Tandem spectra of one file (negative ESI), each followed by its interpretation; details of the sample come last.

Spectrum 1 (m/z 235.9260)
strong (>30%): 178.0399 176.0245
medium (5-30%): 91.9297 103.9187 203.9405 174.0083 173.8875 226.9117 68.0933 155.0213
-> Reads as inorganic or metal-containing ion. A better scan would help confirm this. Confidence 0.78. The spectrum may be mixed. Eluted at 1402 s. Energy setting: 21.5.

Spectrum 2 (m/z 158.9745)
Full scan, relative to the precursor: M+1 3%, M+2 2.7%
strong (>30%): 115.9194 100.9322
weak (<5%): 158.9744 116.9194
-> Reads as inorganic or metal-containing ion. Confidence 0.80. Eluted at 1403 s. Energy setting: 21.5.

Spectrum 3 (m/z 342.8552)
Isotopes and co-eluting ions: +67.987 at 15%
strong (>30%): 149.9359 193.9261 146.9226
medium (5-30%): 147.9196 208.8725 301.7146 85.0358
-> Reads as inorganic or metal-containing ion. Confidence 0.80. Eluted at 1403 s. Energy setting: 21.5.

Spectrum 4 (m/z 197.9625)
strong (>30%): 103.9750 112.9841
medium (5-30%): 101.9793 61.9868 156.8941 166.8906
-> Reads as inorganic or metal-containing ion. Confidence 0.80. Eluted at 1403 s. Energy setting: 21.5.

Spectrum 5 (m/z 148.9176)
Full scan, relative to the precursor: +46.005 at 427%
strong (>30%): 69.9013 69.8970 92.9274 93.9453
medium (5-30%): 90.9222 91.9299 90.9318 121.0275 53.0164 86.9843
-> Reads as inorganic or metal-containing ion. Confidence 0.80. Eluted at 1404 s. Energy setting: 21.5.

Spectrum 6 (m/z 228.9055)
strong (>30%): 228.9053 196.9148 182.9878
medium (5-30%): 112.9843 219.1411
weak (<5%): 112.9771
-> Reads as inorganic or metal-containing ion. Confidence 0.80. Eluted at 1403 s. Energy setting: 21.5.

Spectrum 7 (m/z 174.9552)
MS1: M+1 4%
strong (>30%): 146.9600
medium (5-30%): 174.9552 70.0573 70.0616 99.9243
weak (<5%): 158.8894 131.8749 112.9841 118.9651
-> Reads as inorganic or metal-containing ion. Confidence 0.80. Eluted at 1403 s. Energy setting: 21.5.

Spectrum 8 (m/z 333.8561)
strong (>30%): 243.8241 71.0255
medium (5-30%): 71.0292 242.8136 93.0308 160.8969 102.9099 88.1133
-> Reads as inorganic or metal-containing ion. Confidence 0.80. Eluted at 1403 s. Energy setting: 21.5.

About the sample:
Species: Solanum lycopersicum
Acquired on: Thermo Q Exactive Plus Orbitrap
Preparation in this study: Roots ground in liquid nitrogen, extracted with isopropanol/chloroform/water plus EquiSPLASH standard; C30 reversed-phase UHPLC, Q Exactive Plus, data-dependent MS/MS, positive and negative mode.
Strain: Moneymaker
Treatment: control (no waterlogging)
Extract: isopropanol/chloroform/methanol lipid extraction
Material: roots
Method: C30 reversed phase, negative mode
Dataset: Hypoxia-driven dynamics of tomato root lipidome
